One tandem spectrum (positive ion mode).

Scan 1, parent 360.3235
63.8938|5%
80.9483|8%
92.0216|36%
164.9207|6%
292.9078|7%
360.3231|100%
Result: Ion formula C22H43NNaO+; adduct and structure open. This ion alone may not settle the call. RT = 10.1 min

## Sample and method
Source: Homo sapiens
Mass spectrometer: Q-Exactive MS
Study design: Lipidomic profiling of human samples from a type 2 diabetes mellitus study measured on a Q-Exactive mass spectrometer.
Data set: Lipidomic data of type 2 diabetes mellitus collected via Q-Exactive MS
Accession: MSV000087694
